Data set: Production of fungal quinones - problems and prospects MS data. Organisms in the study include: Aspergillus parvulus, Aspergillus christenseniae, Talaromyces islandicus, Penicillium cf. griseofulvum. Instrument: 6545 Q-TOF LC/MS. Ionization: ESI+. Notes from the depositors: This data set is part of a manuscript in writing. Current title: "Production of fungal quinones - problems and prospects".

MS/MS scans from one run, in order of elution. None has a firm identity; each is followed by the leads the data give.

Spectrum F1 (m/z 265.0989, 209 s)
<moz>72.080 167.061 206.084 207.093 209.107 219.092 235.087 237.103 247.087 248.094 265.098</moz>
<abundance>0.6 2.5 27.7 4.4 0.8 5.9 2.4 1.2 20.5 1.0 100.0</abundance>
<label>"" "C11H7N2+ (*c1nccc2c1[nH]c1ccccc12)" "C14H10N2+•" "C14H11N2+ loss of C2H2O2" "" "C15H11N2+ loss of CH2O2" "C15H11N2O+ loss of CH2O" "C15H13N2O+ loss of CO" "C16H11N2O+ loss of H2O" "" "C16H13N2O2+ (precursor)"</label>
Assignment: Likely Perlolyrine, OCc1ccc(-c2nccc3c2[nH]c2ccccc23)o1 (C16H12N2O2, [M+H]+).
Ranked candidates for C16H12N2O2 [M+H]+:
- 0.73 Perlolyrine, OCc1ccc(-c2nccc3c2[nH]c2ccccc23)o1
- 0.27 none of these

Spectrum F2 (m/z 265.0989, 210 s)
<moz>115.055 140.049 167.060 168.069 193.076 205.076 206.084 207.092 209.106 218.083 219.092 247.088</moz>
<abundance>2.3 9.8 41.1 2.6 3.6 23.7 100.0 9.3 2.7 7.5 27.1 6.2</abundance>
<label>"" "C10H6N+" "C11H7N2+ (*c1nccc2c1[nH]c1ccccc12)" "" "" "C14H9N2+ loss of C2H4O2" "C14H10N2+•" "C14H11N2+ loss of C2H2O2" "" "" "C15H11N2+ loss of CH2O2" "C16H11N2O+ loss of H2O"</label>
Assignment: Likely Perlolyrine, OCc1ccc(-c2nccc3c2[nH]c2ccccc23)o1 (C16H12N2O2, [M+H]+).
Ranked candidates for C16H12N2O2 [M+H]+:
- 0.77 Perlolyrine, OCc1ccc(-c2nccc3c2[nH]c2ccccc23)o1
- 0.03 [2-(9H-pyrido[3,4-b]indol-1-yl)furan-3-yl]methanol, OCc1ccoc1-c1nccc2c1[nH]c1ccccc12
- 0.20 none of these

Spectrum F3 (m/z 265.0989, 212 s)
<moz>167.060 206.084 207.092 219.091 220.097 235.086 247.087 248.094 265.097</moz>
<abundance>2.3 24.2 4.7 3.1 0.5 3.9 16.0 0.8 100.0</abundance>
<label>"C11H7N2+ (*c1nccc2c1[nH]c1ccccc12)" "C14H10N2+•" "C14H11N2+ loss of C2H2O2" "C15H11N2+ loss of CH2O2" "" "C15H11N2O+ loss of CH2O" "C16H11N2O+ loss of H2O" "" "C16H13N2O2+ (precursor)"</label>
Assignment: Likely Perlolyrine, OCc1ccc(-c2nccc3c2[nH]c2ccccc23)o1 (C16H12N2O2, [M+H]+).
Ranked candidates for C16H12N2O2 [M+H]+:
- 0.74 Perlolyrine, OCc1ccc(-c2nccc3c2[nH]c2ccccc23)o1
- 0.26 none of these

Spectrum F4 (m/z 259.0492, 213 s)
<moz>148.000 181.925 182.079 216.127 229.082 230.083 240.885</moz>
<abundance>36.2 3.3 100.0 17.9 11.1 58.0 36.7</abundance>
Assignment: Ion formula C14H8N2NaO2+; adduct and structure open. This ion alone may not settle the call. Some main peaks are unassigned, so the spectrum may be mixed.

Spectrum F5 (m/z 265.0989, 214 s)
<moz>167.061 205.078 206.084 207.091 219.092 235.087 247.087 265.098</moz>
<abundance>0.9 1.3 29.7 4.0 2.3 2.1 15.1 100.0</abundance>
<label>"" "" "C14H10N2+•" "C14H11N2+ loss of C2H2O2" "C15H11N2+ loss of CH2O2" "C15H11N2O+ loss of CH2O" "C16H11N2O+ loss of H2O" "C16H13N2O2+ (precursor)"</label>
Assignment: Likely Perlolyrine, OCc1ccc(-c2nccc3c2[nH]c2ccccc23)o1 (C16H12N2O2, [M+H]+).
Ranked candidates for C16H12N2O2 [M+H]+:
- 0.73 Perlolyrine, OCc1ccc(-c2nccc3c2[nH]c2ccccc23)o1
- 0.27 none of these

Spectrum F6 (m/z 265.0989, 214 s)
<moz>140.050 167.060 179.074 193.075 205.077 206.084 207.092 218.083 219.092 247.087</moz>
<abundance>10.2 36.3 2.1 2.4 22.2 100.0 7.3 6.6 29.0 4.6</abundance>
<label>"C10H6N+" "C11H7N2+ (*c1nccc2c1[nH]c1ccccc12)" "" "" "" "C14H10N2+•" "C14H11N2+ loss of C2H2O2" "" "C15H11N2+ loss of CH2O2" "C16H11N2O+ loss of H2O"</label>
Assignment: Likely Perlolyrine, OCc1ccc(-c2nccc3c2[nH]c2ccccc23)o1 (C16H12N2O2, [M+H]+).
Ranked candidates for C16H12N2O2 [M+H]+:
- 0.77 Perlolyrine, OCc1ccc(-c2nccc3c2[nH]c2ccccc23)o1
- 0.03 [2-(9H-pyrido[3,4-b]indol-1-yl)furan-3-yl]methanol, OCc1ccoc1-c1nccc2c1[nH]c1ccccc12
- 0.20 none of these

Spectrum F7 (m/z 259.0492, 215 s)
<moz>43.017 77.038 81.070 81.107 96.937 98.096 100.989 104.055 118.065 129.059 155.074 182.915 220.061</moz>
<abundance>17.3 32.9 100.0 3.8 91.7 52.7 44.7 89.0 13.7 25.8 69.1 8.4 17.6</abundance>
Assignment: Ion formula C14H8N2NaO2+; adduct and structure open. This ion alone may not settle the call. Some main peaks are unassigned, so the spectrum may be mixed.

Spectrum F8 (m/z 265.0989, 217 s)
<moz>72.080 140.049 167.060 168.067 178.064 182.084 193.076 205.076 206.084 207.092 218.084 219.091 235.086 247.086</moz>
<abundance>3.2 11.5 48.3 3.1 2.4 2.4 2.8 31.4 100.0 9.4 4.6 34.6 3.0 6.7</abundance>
<label>"" "C10H6N+" "C11H7N2+ (*c1nccc2c1[nH]c1ccccc12)" "" "" "" "" "C14H9N2+ loss of C2H4O2" "C14H10N2+•" "C14H11N2+ loss of C2H2O2" "" "C15H11N2+ loss of CH2O2" "" "C16H11N2O+ loss of H2O"</label>
Assignment: Likely Perlolyrine, OCc1ccc(-c2nccc3c2[nH]c2ccccc23)o1 (C16H12N2O2, [M+H]+).
Ranked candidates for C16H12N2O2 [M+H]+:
- 0.77 Perlolyrine, OCc1ccc(-c2nccc3c2[nH]c2ccccc23)o1
- 0.03 [2-(9H-pyrido[3,4-b]indol-1-yl)furan-3-yl]methanol, OCc1ccoc1-c1nccc2c1[nH]c1ccccc12
- 0.20 none of these

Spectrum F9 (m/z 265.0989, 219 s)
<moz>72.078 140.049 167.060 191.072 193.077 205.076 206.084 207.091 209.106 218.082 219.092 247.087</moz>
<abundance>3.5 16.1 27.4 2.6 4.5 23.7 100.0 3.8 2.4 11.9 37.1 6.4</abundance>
<label>"" "C10H6N+" "C11H7N2+ (*c1nccc2c1[nH]c1ccccc12)" "" "" "C14H9N2+ loss of C2H4O2" "C14H10N2+•" "" "" "C15H10N2+•" "C15H11N2+ loss of CH2O2" "C16H11N2O+ loss of H2O"</label>
Assignment: Likely Perlolyrine, OCc1ccc(-c2nccc3c2[nH]c2ccccc23)o1 (C16H12N2O2, [M+H]+).
Ranked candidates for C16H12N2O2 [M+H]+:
- 0.77 Perlolyrine, OCc1ccc(-c2nccc3c2[nH]c2ccccc23)o1
- 0.03 [2-(9H-pyrido[3,4-b]indol-1-yl)furan-3-yl]methanol, OCc1ccoc1-c1nccc2c1[nH]c1ccccc12
- 0.20 none of these

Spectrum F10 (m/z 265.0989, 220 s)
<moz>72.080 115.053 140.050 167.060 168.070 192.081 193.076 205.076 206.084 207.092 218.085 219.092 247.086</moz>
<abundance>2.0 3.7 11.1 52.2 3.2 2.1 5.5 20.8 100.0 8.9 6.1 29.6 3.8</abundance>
<label>"" "" "C10H6N+" "C11H7N2+ (*c1nccc2c1[nH]c1ccccc12)" "" "" "C13H9N2+ loss of C3H4O2" "C14H9N2+ loss of C2H4O2" "C14H10N2+•" "C14H11N2+ loss of C2H2O2" "" "C15H11N2+ loss of CH2O2" ""</label>
Assignment: Likely Perlolyrine, OCc1ccc(-c2nccc3c2[nH]c2ccccc23)o1 (C16H12N2O2, [M+H]+).
Ranked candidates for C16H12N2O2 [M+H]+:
- 0.77 Perlolyrine, OCc1ccc(-c2nccc3c2[nH]c2ccccc23)o1
- 0.03 [2-(9H-pyrido[3,4-b]indol-1-yl)furan-3-yl]methanol, OCc1ccoc1-c1nccc2c1[nH]c1ccccc12
- 0.20 none of these

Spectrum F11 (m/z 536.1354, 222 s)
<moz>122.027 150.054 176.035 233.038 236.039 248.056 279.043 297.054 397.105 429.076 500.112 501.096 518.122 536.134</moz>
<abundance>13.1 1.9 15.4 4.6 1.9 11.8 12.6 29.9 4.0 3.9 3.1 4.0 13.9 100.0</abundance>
<label>"C3H8NO2S+" "C8H8NO2+" "C9H6NO3+" "" "C7H10NO8+" "C12H10NO5+" "" "" "C17H21N2O7S+" "C20H17N2O7S+" "C23H22N3O8S+ loss of 2 H2O" "C23H21N2O9S+ loss of H2O + NH3" "C23H24N3O9S+ loss of H2O" "C23H26N3O10S+ (precursor)"</label>
Assignment: Likely formula C23H25N3O10S ([M+H]+, ion C23H26N3O10S+).

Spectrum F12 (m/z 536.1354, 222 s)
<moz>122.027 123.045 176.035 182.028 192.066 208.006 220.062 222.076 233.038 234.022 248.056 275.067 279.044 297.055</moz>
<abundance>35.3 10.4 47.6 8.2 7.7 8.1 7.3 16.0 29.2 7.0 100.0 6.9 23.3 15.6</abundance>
<label>"C3H8NO2S+" "C7H7O2+" "C9H6NO3+" "C4H8NO7+" "C10H10NO3+" "C9H6NO3S+" "C8H14NO4S+" "C11H12NO4+" "" "C11H8NO3S+" "C12H10NO5+" "" "" ""</label>
Assignment: Likely formula C23H25N3O10S ([M+H]+, ion C23H26N3O10S+). This scan alone may not settle the call.

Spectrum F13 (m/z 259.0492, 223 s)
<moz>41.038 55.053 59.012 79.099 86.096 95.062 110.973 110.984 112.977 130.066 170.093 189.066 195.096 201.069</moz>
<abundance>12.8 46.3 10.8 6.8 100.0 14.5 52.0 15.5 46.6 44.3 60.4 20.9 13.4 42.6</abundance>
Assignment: Ion formula probably C14H8N2NaO2+. This ion alone may not settle the call. Some main peaks are unassigned, so the spectrum may be mixed.

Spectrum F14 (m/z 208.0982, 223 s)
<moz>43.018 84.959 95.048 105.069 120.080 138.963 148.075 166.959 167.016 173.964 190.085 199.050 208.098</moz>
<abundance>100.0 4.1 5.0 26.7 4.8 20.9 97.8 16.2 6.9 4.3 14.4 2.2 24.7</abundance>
<label>"C2H3O+" "" "" "C8H9+" "C8H10N+ loss of C3H4O3" "" "C9H10NO+ loss of C2H4O2" "" "" "" "C11H12NO2+ loss of H2O" "" "C11H14NO3+ (precursor)"</label>
Assignment: Likely formula C11H13NO3 ([M+H]+, ion C11H14NO3+).

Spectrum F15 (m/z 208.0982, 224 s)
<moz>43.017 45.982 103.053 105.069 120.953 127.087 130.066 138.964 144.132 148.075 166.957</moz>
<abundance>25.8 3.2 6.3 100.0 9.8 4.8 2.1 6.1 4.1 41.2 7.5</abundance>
<label>"C2H3O+" "" "C8H7+" "C8H9+" "" "" "" "" "" "C9H10NO+ loss of C2H4O2" ""</label>
Assignment: Likely formula C11H13NO3 ([M+H]+, ion C11H14NO3+).
Ranked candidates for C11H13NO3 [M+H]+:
- 0.22 methyl 2-oxo-2-(2-phenylethylamino)acetate, COC(=O)C(=O)NCCc1ccccc1
- 0.14 3-oxo-3-(2-phenylethylamino)propanoic acid, O=C(O)CC(=O)NCCc1ccccc1 (in silico)
- 0.64 none of these

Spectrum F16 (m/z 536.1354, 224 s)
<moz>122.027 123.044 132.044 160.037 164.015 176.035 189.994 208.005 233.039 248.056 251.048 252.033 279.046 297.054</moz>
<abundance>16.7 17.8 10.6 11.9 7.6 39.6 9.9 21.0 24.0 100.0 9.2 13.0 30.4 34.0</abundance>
<label>"C3H8NO2S+" "C7H7O2+" "C8H6NO+" "" "C8H6NOS+" "C9H6NO3+" "" "C9H6NO3S+" "" "" "" "C11H10NO4S+" "" ""</label>
Assignment: Likely formula C23H25N3O10S ([M+H]+, ion C23H26N3O10S+). This scan alone may not settle the call.

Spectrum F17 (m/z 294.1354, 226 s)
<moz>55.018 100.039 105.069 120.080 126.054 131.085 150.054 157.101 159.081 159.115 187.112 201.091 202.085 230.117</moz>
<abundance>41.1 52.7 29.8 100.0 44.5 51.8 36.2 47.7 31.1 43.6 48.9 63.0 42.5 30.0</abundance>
<label>"C3H3O+" "C4H6NO2+" "C8H9+" "C8H10N+" "C6H8NO2+" "C10H11+" "C8H8NO2+" "C12H13+" "C11H11O+" "" "C13H15O+" "C13H13O2+ loss of C2H7NO3" "C12H12NO2+ loss of C3H8O3" "C14H16NO2+ loss of CH2O2 + H2O"</label>
Assignment: Likely formula C15H19NO5 ([M+H]+, ion C15H20NO5+).
Ranked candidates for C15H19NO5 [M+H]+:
- 0.06 Brasilamide M, CC(=CC(=O)CC12C(=O)OC3(CO)CCC1CC32)C(N)=O
- 0.05 Psganpene D, CC1=C(CC2(C)C(C=O)=CC(O)C(O)C2C)C(=O)NC1=O
- 0.89 none of these

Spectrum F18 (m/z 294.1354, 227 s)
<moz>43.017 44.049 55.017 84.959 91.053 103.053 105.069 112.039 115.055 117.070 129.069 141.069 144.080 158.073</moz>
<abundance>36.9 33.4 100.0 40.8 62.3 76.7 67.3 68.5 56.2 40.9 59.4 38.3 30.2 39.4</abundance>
<label>"C2H3O+" "C2H6N+" "C3H3O+" "" "C7H7+" "C8H7+" "C8H9+" "C5H6NO2+" "C9H7+" "C9H9+" "C10H9+" "C11H9+" "C10H10N+" "C11H10O+•"</label>
Assignment: Likely formula C15H19NO5 ([M+H]+, ion C15H20NO5+).
Ranked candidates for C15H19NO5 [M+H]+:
- 0.07 Brasilamide A, CC(=CC(=O)CC12C(=O)OC3(O)CC1CC2C3C)C(N)=O
- 0.05 Brasilamide M, CC(=CC(=O)CC12C(=O)OC3(CO)CCC1CC32)C(N)=O
- 0.88 none of these

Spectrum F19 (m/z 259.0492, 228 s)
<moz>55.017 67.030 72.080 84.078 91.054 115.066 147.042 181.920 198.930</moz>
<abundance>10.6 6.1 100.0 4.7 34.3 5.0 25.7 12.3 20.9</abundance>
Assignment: Ion formula C14H8N2NaO2+; adduct and structure open. This ion alone may not settle the call. Some main peaks are unassigned, so the spectrum may be mixed.

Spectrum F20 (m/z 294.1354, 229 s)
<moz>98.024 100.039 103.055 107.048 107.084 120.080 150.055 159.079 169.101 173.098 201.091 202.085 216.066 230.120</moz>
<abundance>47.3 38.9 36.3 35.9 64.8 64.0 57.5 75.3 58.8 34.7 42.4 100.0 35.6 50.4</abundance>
<label>"C4H4NO2+" "C4H6NO2+" "C8H7+" "C7H7O+" "" "C8H10N+" "C8H8NO2+" "C11H11O+" "C13H13+" "" "C13H13O2+ loss of C2H7NO3" "C12H12NO2+ loss of C3H8O3" "C12H10NO3+ loss of C3H10O2" ""</label>
Assignment: Likely formula C15H19NO5 ([M+H]+, ion C15H20NO5+).

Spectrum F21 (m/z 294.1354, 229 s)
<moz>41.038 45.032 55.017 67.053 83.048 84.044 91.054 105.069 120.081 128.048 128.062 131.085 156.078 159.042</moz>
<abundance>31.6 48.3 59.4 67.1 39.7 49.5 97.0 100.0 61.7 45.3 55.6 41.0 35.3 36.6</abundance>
<label>"C3H5+" "C2H5O+" "C3H3O+" "C5H7+" "C5H7O+" "C4H6NO+" "C7H7+" "C8H9+" "C8H10N+" "" "C10H8+•" "C10H11+" "" ""</label>
Assignment: Likely formula C15H19NO5 ([M+H]+, ion C15H20NO5+).
Ranked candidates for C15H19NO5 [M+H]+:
- 0.06 2-[(4-ethoxy-4-oxobutanoyl)amino]-3-phenylpropanoic acid, CCOC(=O)CCC(=O)NC(Cc1ccccc1)C(=O)O
- 0.04 Brasilamide A, CC(=CC(=O)CC12C(=O)OC3(O)CC1CC2C3C)C(N)=O
- 0.03 Phenatic acid A, Cc1cc(C)c(O)c(C(=O)CC(CC(N)=O)CC(=O)O)c1
- 0.87 none of these

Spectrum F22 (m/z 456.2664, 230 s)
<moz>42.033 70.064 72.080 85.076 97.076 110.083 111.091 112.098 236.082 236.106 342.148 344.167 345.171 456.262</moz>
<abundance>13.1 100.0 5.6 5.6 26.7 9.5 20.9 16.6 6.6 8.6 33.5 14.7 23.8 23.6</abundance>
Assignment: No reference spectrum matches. Formula candidates: C29H34N3O2+, score 0.31. Low-mass fragments fit 111.091 C6H11N2+, 97.076 C5H9N2+, 85.076 C4H9N2+, 72.080 C4H10N+, 70.064 C4H8N+. Often a marker: 70.064 (proline immonium); isomers are possible.

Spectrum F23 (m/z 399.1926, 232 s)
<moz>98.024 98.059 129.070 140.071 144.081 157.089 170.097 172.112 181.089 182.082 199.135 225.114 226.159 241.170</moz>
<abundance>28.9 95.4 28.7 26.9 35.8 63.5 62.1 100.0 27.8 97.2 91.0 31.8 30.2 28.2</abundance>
<label>"C4H4NO2+" "C5H8NO+" "C10H9+" "C7H10NO2+" "C10H10N+" "C11H11N+•" "" "C12H14N+" "C13H11N+•" "" "C14H17N+•" "C15H15NO+•" "C16H20N+" "C16H21N2+"</label>
Assignment: Ion formula probably C22H27N2O5+.

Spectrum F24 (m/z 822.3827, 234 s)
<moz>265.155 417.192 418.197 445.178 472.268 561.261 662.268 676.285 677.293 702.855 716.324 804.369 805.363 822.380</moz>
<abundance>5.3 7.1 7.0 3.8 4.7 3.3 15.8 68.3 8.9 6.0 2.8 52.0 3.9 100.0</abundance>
<label>"" "" "" "" "" "" "" "" "" "" "" "C42H51N7NaO8+ loss of H2O" "" "C42H53N7NaO9+ (precursor)"</label>
Assignment: Ion formula probably C42H53N7NaO9+.

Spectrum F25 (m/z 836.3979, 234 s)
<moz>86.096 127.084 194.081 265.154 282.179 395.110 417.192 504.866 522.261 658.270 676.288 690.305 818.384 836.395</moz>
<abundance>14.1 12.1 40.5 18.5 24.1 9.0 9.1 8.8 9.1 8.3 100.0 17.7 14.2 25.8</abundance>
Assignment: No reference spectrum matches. No confident formula. Neutral losses: H2O to 818.384. Low-mass fragments fit 86.096 C5H12N+.

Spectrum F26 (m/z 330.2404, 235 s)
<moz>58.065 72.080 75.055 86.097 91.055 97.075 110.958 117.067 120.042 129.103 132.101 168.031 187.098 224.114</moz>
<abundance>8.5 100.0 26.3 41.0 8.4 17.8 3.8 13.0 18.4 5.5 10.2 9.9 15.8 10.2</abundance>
<label>"C3H8N+" "C4H10N+" "C2H7N2O+" "C5H12N+" "C7H7+" "C5H9N2+" "" "" "" "C6H13N2O+" "C6H14NO2+" "" "" ""</label>
Assignment: Likely formula C16H31N3O4 ([M+H]+, ion C16H32N3O4+). This scan alone may not settle the call.

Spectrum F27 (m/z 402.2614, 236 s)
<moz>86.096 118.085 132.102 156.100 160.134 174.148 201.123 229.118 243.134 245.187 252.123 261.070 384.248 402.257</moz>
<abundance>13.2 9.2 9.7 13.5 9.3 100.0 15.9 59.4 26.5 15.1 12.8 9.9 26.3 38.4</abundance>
<label>"C5H12N+" "C5H12NO2+" "C6H14NO2+" "" "C8H18NO2+" "C9H20NO2+" "C9H17N2O3+" "C10H17N2O4+" "C11H19N2O4+" "C12H25N2O3+" "" "" "C19H34N3O5+ loss of H2O" "C19H36N3O6+ (precursor)"</label>
Assignment: Likely formula C19H35N3O6 ([M+H]+, ion C19H36N3O6+).

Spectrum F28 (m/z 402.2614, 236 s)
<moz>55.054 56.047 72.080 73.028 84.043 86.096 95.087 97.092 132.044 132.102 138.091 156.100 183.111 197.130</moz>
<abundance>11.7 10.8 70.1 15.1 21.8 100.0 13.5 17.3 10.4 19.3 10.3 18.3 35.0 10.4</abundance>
<label>"C4H7+" "" "C4H10N+" "C3H5O2+" "C4H6NO+" "C5H12N+" "" "" "C8H6NO+" "C6H14NO2+" "C8H12NO+" "" "C9H15N2O2+" ""</label>
Assignment: Likely formula C19H35N3O6 ([M+H]+, ion C19H36N3O6+). This scan alone may not settle the call.

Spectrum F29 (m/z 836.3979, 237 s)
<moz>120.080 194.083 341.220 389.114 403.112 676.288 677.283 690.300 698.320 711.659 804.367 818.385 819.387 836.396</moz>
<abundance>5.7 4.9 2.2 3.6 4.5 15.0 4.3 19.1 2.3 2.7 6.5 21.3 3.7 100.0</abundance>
<label>"C8H10N+" "C13H10N2+•" "" "" "" "" "" "" "" "" "C42H51N7NaO8+ loss of CH4O" "C43H53N7NaO8+ loss of H2O" "" "C43H55N7NaO9+ (precursor)"</label>
Assignment: Ion formula probably C43H55N7NaO9+.
